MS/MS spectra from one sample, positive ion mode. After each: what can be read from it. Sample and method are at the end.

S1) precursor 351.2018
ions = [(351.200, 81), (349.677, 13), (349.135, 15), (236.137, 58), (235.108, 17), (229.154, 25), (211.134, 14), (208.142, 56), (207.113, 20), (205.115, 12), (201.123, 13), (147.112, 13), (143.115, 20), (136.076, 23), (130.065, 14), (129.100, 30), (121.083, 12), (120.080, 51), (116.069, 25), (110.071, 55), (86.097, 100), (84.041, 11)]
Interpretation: Ion C17H27N4O4+, likely [M+H]+ of C17H26N4O4; structure open. This scan alone may not settle the call. Estimated probability 0.81. Retention time: 2.6 min.
Peaks:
351.200 precursor
236.137 C12H18N3O2+
235.108 C12H15N2O3+
229.154 C11H21N2O3+
208.142 C11H18N3O+
207.113 C11H15N2O2+
201.123 C9H17N2O3+
147.112 C6H15N2O2+
136.076 C8H10NO+
130.065 C9H8N+
120.080 C8H10N+
116.069 C5H10NO2+
110.071 C5H8N3+
86.097 C5H12N+

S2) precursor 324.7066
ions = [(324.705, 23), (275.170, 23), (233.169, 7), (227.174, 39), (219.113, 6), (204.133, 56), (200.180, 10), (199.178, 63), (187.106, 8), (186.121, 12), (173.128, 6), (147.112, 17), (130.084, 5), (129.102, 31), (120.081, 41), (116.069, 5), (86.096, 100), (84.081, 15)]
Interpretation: Fragments with one fitting formula: 120.081 C8H10N+, 116.069 C5H10NO2+, 86.096 C5H12N+, 84.081 C5H10N+. Commonly read as 120.081 (phenylalanine immonium), 86.096 (leucine or isoleucine immonium), though other structures fit. Formula: undetermined. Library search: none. Retention time: 2.6 min.

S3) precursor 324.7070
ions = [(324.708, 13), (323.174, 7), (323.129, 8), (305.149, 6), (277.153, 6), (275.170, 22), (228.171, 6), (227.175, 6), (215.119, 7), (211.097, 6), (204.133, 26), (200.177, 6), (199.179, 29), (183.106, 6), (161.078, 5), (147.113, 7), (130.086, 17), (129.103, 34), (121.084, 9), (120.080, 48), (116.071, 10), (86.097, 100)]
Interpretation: Fragments with one fitting formula: 116.071 C5H10NO2+, 86.097 C5H12N+. Commonly read as 86.097 (leucine or isoleucine immonium), though other structures fit. Formula: undetermined. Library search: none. Retention time: 2.7 min.

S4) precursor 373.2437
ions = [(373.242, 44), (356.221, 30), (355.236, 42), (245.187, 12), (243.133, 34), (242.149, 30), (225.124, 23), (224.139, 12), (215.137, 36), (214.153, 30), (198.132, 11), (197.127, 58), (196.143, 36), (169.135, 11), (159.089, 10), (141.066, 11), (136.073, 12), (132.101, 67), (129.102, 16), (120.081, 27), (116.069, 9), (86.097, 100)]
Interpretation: [M+H]+ of C17H32N4O5; a weak lead is Gln-Leu-Ile, CCC(C)C(NC(=O)C(CC(C)C)NC(=O)C(N)CCC(N)=O)C(=O)O or something close to it. Estimated probability 0.51. Retention time: 2.7 min.
Structure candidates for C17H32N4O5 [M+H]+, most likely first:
0.06 Gln-Leu-Leu, CC(C)CC(NC(=O)C(CC(C)C)NC(=O)C(N)CCC(N)=O)C(=O)O
0.04 Gln-Ile-Leu, CCC(C)C(NC(=O)C(N)CCC(N)=O)C(=O)NC(CC(C)C)C(=O)O
0.03 Gln-Leu-Ile, CCC(C)C(NC(=O)C(CC(C)C)NC(=O)C(N)CCC(N)=O)C(=O)O
0.87 none of these
Peaks:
373.242 precursor
355.236 C17H31N4O4+ (loss of H2O)
245.187 C12H25N2O3+
243.133 C11H19N2O4+
242.149 C11H20N3O3+
225.124 C11H17N2O3+
224.139 C11H18N3O2+
215.137 C10H19N2O3+
214.153 C10H20N3O2+
197.127 C10H17N2O2+
196.143 C10H18N3O+
141.066 C6H9N2O2+
132.101 C6H14NO2+
129.102 C6H13N2O+
120.081 C8H10N+
86.097 C5H12N+

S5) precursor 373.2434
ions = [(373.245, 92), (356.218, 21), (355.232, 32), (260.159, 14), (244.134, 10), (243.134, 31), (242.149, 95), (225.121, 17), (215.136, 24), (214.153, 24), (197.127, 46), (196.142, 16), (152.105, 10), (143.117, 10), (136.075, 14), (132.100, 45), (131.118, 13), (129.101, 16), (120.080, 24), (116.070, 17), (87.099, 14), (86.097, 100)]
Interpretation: [M+H]+ of C17H32N4O5; a weak lead is Gln-Leu-Ile, CCC(C)C(NC(=O)C(CC(C)C)NC(=O)C(N)CCC(N)=O)C(=O)O or something close to it. Estimated probability 0.51. Retention time: 2.7 min.
Peaks:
373.245 precursor
356.218 C17H30N3O5+ (loss of NH3)
355.232 C17H31N4O4+ (loss of H2O)
260.159 C11H22N3O4+
243.134 C11H19N2O4+
242.149 C11H20N3O3+
225.121 C11H17N2O3+
214.153 C10H20N3O2+
197.127 C10H17N2O2+
196.142 C10H18N3O+
143.117 C7H15N2O+
136.075 C8H10NO+
131.118 C6H15N2O+
129.101 C6H13N2O+
120.080 C8H10N+
116.070 C5H10NO2+
86.097 C5H12N+

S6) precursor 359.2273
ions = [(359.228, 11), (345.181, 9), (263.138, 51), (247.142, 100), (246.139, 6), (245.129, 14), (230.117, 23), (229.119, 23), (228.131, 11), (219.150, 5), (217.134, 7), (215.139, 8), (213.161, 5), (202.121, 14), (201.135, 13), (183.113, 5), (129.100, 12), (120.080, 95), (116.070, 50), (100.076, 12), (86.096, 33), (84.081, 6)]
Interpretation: Best ion formula, uncertain: C16H31N4O5+. Estimated probability 0.59. Retention time: 2.7 min.
Peaks:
359.228 precursor
263.138 C14H19N2O3+ (loss of C2H12N2O2)
247.142 C14H19N2O2+
245.129 C14H17N2O2+
230.117 C14H16NO2+
229.119 C10H17N2O4+
228.131 C10H18N3O3+
219.150 C13H19N2O+
217.134 C13H17N2O+
215.139 C10H19N2O3+
213.161 C11H21N2O2+
202.121 C13H16NO+
183.113 C9H15N2O2+
129.100 C6H13N2O+
120.080 C8H10N+
116.070 C5H10NO2+
100.076 C5H10NO+
86.096 C5H12N+
84.081 C5H10N+

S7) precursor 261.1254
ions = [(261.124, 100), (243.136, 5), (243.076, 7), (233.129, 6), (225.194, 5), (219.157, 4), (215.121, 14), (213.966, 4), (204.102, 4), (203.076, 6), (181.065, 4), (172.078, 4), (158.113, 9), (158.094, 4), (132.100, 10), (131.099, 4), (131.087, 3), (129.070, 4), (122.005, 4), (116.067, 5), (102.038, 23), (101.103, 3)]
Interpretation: Ion C11H21N2O3S+, likely [M+H]+ of C11H20N2O3S; structure open. Class: Carboxylic acids and derivatives. This scan alone may not settle the call. Estimated probability 0.76. Retention time: 2.7 min.
Peaks:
261.124 precursor
233.129 C10H21N2O2S+ (loss of CO)
215.121 C10H19N2OS+ (loss of CH2O2)
181.065 C5H13N2O3S+ (loss of C6H8)
172.078 C8H14NOS+ (loss of C3H7NO2)
158.094 C11H12N+
132.100 C6H14NO2+
129.070 C10H9+
122.005 C6H4NS+
102.038 C4H8NS+

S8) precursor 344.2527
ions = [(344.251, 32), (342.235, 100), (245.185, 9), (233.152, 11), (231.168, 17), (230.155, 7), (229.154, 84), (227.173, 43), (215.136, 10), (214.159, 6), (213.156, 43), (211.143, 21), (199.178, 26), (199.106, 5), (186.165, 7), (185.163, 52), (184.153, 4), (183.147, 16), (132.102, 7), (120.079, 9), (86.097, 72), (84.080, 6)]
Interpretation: Ion C17H34N3O4+, likely [M+H]+ of C17H33N3O4; structure open. Estimated probability 0.99. Retention time: 2.8 min.
Peaks:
344.251 precursor
245.185 C12H25N2O3+ (loss of C5H9NO)
233.152 C15H21O2+
231.168 C11H23N2O3+
229.154 C11H21N2O3+
227.173 C12H23N2O2+
215.136 C10H19N2O3+
211.143 C11H19N2O2+
199.178 C11H23N2O+
199.106 C9H15N2O3+
185.163 C10H21N2O+
183.147 C10H19N2O+
132.102 C6H14NO2+
120.079 C8H10N+
86.097 C5H12N+
84.080 C5H10N+

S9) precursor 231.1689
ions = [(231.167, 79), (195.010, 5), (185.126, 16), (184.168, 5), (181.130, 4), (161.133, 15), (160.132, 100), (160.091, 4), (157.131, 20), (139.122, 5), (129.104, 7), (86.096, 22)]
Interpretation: Ion C11H23N2O3+, likely [M+H]+ of C11H22N2O3; structure open. This scan alone may not settle the call. Estimated probability 0.85. Retention time: 2.8 min.
Peaks:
231.167 precursor
185.126 C9H17N2O2+ (loss of C2H6O)
160.132 C8H18NO2+ (loss of C3H5NO)
139.122 C8H15N2+ (loss of C3H8O3)
86.096 C5H12N+

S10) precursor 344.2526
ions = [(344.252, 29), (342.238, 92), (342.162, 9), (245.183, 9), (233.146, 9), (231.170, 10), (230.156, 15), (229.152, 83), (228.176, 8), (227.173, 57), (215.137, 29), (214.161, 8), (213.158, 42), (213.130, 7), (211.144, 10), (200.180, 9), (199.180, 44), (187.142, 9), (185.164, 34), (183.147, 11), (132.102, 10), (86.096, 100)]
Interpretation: [M+H]+ of C17H33N3O4; a weak lead is Leu-Ile-Val, CCC(C)C(NC(=O)C(N)CC(C)C)C(=O)NC(C(=O)O)C(C)C or something close to it. Estimated probability 0.51. Retention time: 2.8 min.
Peaks:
344.252 precursor
245.183 C12H25N2O3+ (loss of C5H9NO)
231.170 C11H23N2O3+
229.152 C11H21N2O3+
227.173 C12H23N2O2+
215.137 C10H19N2O3+
213.158 C11H21N2O2+
211.144 C11H19N2O2+
199.180 C11H23N2O+
187.142 C9H19N2O2+
185.164 C10H21N2O+
183.147 C10H19N2O+
132.102 C6H14NO2+
86.096 C5H12N+

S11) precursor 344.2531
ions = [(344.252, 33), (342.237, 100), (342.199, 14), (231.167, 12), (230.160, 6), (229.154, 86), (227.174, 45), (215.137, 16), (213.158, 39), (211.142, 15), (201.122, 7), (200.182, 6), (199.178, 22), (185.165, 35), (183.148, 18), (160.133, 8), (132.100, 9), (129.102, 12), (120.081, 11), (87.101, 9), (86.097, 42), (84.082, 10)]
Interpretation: Ion C17H34N3O4+, likely [M+H]+ of C17H33N3O4; structure open. Estimated probability 0.96. Retention time: 2.8 min.
Peaks:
344.252 precursor
231.167 C11H23N2O3+
229.154 C11H21N2O3+
227.174 C12H23N2O2+
215.137 C10H19N2O3+
213.158 C11H21N2O2+
211.142 C11H19N2O2+
201.122 C9H17N2O3+
199.178 C11H23N2O+
185.165 C10H21N2O+
183.148 C10H19N2O+
160.133 C8H18NO2+
132.100 C6H14NO2+
129.102 C6H13N2O+
120.081 C8H10N+
86.097 C5H12N+

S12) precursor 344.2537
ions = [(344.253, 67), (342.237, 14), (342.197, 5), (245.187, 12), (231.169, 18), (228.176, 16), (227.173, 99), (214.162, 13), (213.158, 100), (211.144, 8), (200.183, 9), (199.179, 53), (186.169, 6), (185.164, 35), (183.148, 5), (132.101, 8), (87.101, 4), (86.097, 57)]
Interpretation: [M+H]+ of C17H33N3O4; a weak lead is Ile-Val-Leu, CCC(C)C(N)C(=O)NC(C(=O)NC(CC(C)C)C(=O)O)C(C)C or something close to it. Class: Polypeptides. Estimated probability 0.50. Retention time: 2.9 min.
Peaks:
344.253 precursor
231.169 C11H23N2O3+
227.173 C12H23N2O2+
213.158 C11H21N2O2+
211.144 C11H19N2O2+
199.179 C11H23N2O+
185.164 C10H21N2O+
183.148 C10H19N2O+
132.101 C6H14NO2+
86.097 C5H12N+

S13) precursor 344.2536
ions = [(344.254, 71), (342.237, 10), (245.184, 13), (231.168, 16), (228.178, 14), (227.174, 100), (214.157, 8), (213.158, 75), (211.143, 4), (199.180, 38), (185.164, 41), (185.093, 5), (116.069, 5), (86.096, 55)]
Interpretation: [M+H]+ of C17H33N3O4; a weak lead is Ile-Val-Leu, CCC(C)C(N)C(=O)NC(C(=O)NC(CC(C)C)C(=O)O)C(C)C or something close to it. Class: Polypeptides. Estimated probability 0.50. Retention time: 2.9 min.
Peaks:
344.254 precursor
245.184 C12H25N2O3+ (loss of C5H9NO)
231.168 C11H23N2O3+
227.174 C12H23N2O2+
214.157 C15H20N+
213.158 C11H21N2O2+
211.143 C11H19N2O2+
199.180 C11H23N2O+
185.164 C10H21N2O+
185.093 C8H13N2O3+
116.069 C5H10NO2+
86.096 C5H12N+

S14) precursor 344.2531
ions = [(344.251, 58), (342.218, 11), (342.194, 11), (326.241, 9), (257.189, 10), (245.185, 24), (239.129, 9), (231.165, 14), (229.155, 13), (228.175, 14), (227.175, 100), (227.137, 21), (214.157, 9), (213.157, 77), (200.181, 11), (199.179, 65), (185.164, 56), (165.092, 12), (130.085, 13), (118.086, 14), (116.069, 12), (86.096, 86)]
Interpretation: Best ion formula, uncertain: C17H34N3O4+. Estimated probability 0.71. Retention time: 2.9 min.
Structure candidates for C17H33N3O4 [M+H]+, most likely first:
0.15 Ile-Ile-Val, CCC(C)C(N)C(=O)NC(C(=O)NC(C(=O)O)C(C)C)C(C)CC
0.09 Leu-Leu-Val, CC(C)CC(N)C(=O)NC(CC(C)C)C(=O)NC(C(=O)O)C(C)C
0.07 Leu-Ile-Val, CCC(C)C(NC(=O)C(N)CC(C)C)C(=O)NC(C(=O)O)C(C)C
0.04 Val-Ile-Ile, CCC(C)C(NC(=O)C(NC(=O)C(N)C(C)C)C(C)CC)C(=O)O
0.04 Ile-Leu-Val, CCC(C)C(N)C(=O)NC(CC(C)C)C(=O)NC(C(=O)O)C(C)C
0.61 none of these
Peaks:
344.251 precursor
326.241 C17H32N3O3+ (loss of H2O)
245.185 C12H25N2O3+ (loss of C5H9NO)
229.155 C11H21N2O3+
228.175 C16H22N+
227.175 C12H23N2O2+
227.137 C11H19N2O3+
214.157 C15H20N+
213.157 C11H21N2O2+
199.179 C11H23N2O+
185.164 C10H21N2O+
130.085 C6H12NO2+
118.086 C5H12NO2+
116.069 C5H10NO2+
86.096 C5H12N+

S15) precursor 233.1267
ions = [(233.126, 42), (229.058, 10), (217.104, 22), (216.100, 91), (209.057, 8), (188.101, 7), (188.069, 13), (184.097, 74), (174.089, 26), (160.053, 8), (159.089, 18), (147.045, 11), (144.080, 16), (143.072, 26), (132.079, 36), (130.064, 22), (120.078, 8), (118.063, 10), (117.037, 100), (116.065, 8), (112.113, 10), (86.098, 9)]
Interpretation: Composition C13H17N2O2+; not identified further. This scan alone may not settle the call. Retention time: 2.9 min.

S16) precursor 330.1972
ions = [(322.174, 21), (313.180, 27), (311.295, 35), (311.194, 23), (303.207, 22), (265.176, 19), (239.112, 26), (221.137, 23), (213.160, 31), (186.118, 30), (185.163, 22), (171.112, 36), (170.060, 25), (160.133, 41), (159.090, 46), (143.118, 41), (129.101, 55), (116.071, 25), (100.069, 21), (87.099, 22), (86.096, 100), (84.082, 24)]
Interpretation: Fragments with one fitting formula: 116.071 C5H10NO2+, 86.096 C5H12N+, 84.082 C5H10N+. Commonly read as 86.096 (leucine or isoleucine immonium), 84.082 (lysine or pipecolate immonium), though other structures fit. Formula: undetermined. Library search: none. Retention time: 2.9 min.

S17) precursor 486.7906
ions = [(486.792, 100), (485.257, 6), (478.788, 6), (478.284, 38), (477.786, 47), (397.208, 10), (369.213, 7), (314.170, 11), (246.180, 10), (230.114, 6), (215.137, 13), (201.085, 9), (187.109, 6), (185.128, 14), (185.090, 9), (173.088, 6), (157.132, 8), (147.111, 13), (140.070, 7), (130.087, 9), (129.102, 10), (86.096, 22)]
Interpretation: Fragments with one fitting formula: 147.111 C6H15N2O2+, 86.096 C5H12N+. Commonly read as 86.096 (leucine or isoleucine immonium), though other structures fit. Formula: undetermined. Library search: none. Retention time: 3.0 min.

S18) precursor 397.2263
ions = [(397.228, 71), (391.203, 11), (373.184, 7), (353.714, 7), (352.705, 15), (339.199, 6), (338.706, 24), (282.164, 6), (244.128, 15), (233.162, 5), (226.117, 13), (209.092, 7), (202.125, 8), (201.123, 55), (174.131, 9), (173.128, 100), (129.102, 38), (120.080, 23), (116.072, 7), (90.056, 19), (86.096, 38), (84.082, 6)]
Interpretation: Fragments with one fitting formula: 116.072 C5H10NO2+, 86.096 C5H12N+, 84.082 C5H10N+. Commonly read as 86.096 (leucine or isoleucine immonium), though other structures fit. Formula: undetermined. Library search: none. Retention time: 3.0 min.

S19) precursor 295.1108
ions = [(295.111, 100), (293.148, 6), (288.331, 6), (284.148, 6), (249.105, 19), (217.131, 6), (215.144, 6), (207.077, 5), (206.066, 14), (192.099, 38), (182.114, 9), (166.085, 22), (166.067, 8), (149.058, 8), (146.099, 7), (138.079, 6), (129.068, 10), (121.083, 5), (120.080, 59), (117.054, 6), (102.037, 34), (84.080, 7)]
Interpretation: Best ion formula, uncertain: C14H19N2O3S+. Estimated probability 0.53. Retention time: 3.0 min.
Structure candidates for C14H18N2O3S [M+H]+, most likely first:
0.14 CC1NC(C(=O)NC(Cc2ccccc2)C(=O)O)CS1
0.86 none of these
Peaks:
295.111 precursor
249.105 C13H17N2OS+ (loss of CH2O2)
217.131 C13H17N2O+ (loss of CH2O2S)
192.099 C11H14NO2+
166.085 C9H12NO2+
166.067 C9H12NS+
149.058 C9H9O2+
129.068 C10H9+
120.080 C8H10N+
117.054 C5H9O3+
102.037 C4H8NS+
84.080 C5H10N+

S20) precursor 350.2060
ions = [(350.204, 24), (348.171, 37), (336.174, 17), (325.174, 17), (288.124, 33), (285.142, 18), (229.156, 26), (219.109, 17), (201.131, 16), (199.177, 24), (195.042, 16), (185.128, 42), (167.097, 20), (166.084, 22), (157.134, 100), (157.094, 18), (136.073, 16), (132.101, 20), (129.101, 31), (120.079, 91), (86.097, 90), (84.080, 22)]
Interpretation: Ion C18H28N3O4+, likely [M+H]+ of C18H27N3O4; structure open. Estimated probability 0.73. Retention time: 3.1 min.
Structure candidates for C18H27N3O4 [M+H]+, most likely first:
0.05 Ala-Ile-Phe, CCC(C)C(NC(=O)C(C)N)C(=O)NC(Cc1ccccc1)C(=O)O
0.04 Ala-Leu-Phe, CC(C)CC(NC(=O)C(C)N)C(=O)NC(Cc1ccccc1)C(=O)O
0.04 Ile-Ala-Phe, CCC(C)C(N)C(=O)NC(C)C(=O)NC(Cc1ccccc1)C(=O)O
0.87 none of these
Peaks:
350.204 precursor
185.128 C9H17N2O2+
166.084 C9H12NO2+
157.134 C8H17N2O+
132.101 C6H14NO2+
129.101 C6H13N2O+
120.079 C8H10N+
86.097 C5H12N+
84.080 C5H10N+

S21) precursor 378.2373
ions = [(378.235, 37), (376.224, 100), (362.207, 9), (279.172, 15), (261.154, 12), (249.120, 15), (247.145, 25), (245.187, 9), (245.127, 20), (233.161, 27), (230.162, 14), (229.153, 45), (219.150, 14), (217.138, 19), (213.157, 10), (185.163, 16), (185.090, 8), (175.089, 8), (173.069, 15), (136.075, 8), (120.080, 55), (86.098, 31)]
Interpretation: Composition C20H32N3O4+; not identified further. Class: Polypeptides. Estimated probability 0.93. Retention time: 3.1 min.
Peaks:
378.235 precursor
362.207 C19H28N3O4+ (loss of CH4)
249.120 C13H17N2O3+
247.145 C14H19N2O2+
245.127 C14H17N2O2+
229.153 C11H21N2O3+
219.150 C13H19N2O+
185.163 C10H21N2O+
185.090 C8H13N2O3+
173.069 C10H9N2O+
136.075 C8H10NO+
120.080 C8H10N+

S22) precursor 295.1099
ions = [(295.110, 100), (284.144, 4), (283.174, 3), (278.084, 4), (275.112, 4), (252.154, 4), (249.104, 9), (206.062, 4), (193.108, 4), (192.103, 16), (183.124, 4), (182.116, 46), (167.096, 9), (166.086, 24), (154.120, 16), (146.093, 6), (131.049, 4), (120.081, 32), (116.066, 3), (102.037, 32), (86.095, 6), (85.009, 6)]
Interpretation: Ion C14H19N2O3S+, likely [M+H]+ of C14H18N2O3S; structure open. Class: Carboxylic acids and derivatives. Estimated probability 0.85. Retention time: 3.1 min.
Structure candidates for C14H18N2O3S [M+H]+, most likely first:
0.47 CC1NC(C(=O)NC(Cc2ccccc2)C(=O)O)CS1
0.53 none of these
Peaks:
295.110 precursor
278.084 C14H16NO3S+ (loss of NH3)
249.104 C13H17N2OS+ (loss of CH2O2)
206.062 C11H12NOS+ (loss of C3H7NO2)
182.116 C10H16NO2+
166.086 C9H12NO2+
154.120 C9H16NO+
131.049 C9H7O+
120.081 C8H10N+
102.037 C4H8NS+
86.095 C5H12N+
85.009 C4H5S+

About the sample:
Organism: Mus musculus
Instrument: maXis
Antibiotics: none
Time: 11 months
Material: feces
Treatment: high-fat diet
Genotype: wild type
Method: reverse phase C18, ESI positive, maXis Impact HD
Strain: C57Bl/6
Health: NASH, obesity, HCC
Extract: ethanol-water (9:1)
Data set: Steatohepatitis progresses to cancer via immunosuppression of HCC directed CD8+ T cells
